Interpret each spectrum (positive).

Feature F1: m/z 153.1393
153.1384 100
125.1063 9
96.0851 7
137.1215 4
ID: Composition C9H17N2+; not identified further. A better scan would help confirm this. tR 10.3 min.

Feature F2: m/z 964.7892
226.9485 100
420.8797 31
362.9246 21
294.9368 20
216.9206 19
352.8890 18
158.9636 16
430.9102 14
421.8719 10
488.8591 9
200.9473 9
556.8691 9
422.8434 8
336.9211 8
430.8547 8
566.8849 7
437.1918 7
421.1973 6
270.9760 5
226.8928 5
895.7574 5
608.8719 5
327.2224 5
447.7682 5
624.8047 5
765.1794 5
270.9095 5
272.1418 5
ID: Probably not a sample metabolite as such: salt cluster ion, C13H13O26ClNa15+. A better scan would help confirm this. tR 10.4 min.

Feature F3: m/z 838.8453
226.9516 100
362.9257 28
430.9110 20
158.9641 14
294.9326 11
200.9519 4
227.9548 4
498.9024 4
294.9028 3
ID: Probably not a sample metabolite as such: salt cluster ion, C12H8O20F6Na11+. tR 10.2 min.

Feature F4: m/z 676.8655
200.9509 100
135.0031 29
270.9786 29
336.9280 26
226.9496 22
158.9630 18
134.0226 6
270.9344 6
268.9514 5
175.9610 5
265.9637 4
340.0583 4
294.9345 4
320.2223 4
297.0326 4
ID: Likely inorganic or metal-containing ion. tR 10.3 min.

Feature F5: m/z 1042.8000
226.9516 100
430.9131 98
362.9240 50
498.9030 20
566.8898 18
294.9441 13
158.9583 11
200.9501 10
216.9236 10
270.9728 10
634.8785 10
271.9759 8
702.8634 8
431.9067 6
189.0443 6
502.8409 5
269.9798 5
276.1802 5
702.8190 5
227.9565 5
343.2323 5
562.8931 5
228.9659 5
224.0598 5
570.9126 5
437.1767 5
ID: Probably not a sample metabolite as such: salt cluster ion, C15H13O28F3Na15+. tR 10.3 min.

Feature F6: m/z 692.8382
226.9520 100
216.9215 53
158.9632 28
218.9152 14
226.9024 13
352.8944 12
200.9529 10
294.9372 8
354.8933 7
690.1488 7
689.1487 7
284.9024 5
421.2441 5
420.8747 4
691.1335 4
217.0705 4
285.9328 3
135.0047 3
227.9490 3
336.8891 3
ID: Likely inorganic or metal-containing ion. tR 10.3 min.

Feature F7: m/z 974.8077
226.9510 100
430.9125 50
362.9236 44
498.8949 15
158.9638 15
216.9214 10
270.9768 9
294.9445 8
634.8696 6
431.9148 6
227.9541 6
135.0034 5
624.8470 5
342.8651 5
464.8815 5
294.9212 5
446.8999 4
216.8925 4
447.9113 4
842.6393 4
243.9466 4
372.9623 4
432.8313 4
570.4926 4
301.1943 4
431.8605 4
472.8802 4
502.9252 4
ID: Probably not a sample metabolite as such: salt cluster ion, C14H14O28Na15+. tR 10.1 min.

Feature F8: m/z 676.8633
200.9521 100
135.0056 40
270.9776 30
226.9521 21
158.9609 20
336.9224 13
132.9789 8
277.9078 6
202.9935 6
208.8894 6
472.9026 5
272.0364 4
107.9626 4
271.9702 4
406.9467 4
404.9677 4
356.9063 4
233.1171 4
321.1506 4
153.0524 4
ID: Likely inorganic or metal-containing ion. tR 10.5 min.

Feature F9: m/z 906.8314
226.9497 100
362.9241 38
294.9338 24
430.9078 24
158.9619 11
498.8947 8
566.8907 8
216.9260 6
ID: Probably not a sample metabolite as such: salt cluster ion, C13H13O26Na14+. A better scan would help confirm this. tR 10.5 min.

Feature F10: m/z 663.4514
495.2626 100 C30H40O4P+
551.3218 62
439.1985 45 C26H32O4P+
496.2621 32
607.3951 22 C38H56O4P+ (loss of C4H8)
607.3572 18
552.3260 18
497.2729 16
226.9465 16
608.4086 15
440.2075 12
311.2916 10
383.1404 10 C22H24O4P+
200.9527 9
158.9635 7
190.9239 7
553.3190 6
551.2187 5
363.1768 5 C27H23O+
495.1494 4
392.8820 4
262.9549 4
325.1764 3
551.1426 3
383.1001 3
384.1306 3
327.0783 3
441.2126 3
ID: [M+H]+ of C42H63O4P, probably Tris(2,4-di-tert-butylphenyl)phosphate, CC(C)(C)c1ccc(OP(=O)(Oc2ccc(C(C)(C)C)cc2C(C)(C)C)Oc2ccc(C(C)(C)C)cc2C(C)(C)C)c(C(C)(C)C)c1. Likely class: Organic phosphoric acids and derivatives. tR 9.9 min.
Possible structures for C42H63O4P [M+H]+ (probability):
Tris(2,4-di-tert-butylphenyl)phosphate, CC(C)(C)c1ccc(OP(=O)(Oc2ccc(C(C)(C)C)cc2C(C)(C)C)Oc2ccc(C(C)(C)C)cc2C(C)(C)C)c(C(C)(C)C)c1: 0.80
other: 0.20

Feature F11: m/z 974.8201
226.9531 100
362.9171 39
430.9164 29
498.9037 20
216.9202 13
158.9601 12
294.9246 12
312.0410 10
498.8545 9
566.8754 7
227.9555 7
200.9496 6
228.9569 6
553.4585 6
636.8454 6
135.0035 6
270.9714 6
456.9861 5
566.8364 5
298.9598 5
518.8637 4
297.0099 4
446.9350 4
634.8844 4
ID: Probably not a sample metabolite as such: salt cluster ion, C14H14O28Na15+. tR 10.1 min.

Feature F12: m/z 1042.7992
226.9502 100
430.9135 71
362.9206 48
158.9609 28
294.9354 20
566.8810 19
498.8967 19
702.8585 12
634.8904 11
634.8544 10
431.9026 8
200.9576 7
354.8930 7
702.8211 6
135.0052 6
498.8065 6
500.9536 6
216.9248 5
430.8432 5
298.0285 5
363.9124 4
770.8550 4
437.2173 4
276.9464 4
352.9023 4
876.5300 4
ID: Probably not a sample metabolite as such: salt cluster ion, C15H13O28F3Na15+. tR 10.6 min.

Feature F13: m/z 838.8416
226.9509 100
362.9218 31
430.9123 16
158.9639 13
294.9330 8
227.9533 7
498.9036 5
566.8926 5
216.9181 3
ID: Probably not a sample metabolite as such: salt cluster ion, C12H8O20F6Na11+. tR 10.1 min.

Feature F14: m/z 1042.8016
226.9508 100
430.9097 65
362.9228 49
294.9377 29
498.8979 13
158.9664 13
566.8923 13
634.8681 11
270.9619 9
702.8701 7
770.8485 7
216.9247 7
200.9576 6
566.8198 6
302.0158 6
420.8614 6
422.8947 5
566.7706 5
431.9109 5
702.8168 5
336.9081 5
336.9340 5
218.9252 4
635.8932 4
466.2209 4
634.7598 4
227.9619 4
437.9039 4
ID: Probably not a sample metabolite as such: salt cluster ion, C15H11O26F6Na14+. tR 10.5 min.

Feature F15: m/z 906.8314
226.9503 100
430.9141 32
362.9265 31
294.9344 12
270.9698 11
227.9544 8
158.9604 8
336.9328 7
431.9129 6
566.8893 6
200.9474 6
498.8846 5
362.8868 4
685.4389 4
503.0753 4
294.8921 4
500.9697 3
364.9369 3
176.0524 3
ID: Probably not a sample metabolite as such: salt cluster ion, C13H13O26Na14+. A better scan would help confirm this. tR 10.0 min.

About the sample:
Source given for the study: animalia
Acquired on: maXis
Preparation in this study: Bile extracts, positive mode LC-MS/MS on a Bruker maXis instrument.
Method: positive mode LC-MS/MS, maXis
Material: bile
Data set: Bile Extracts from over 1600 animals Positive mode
Tags: Bile Acids, Animals, Bile Salts
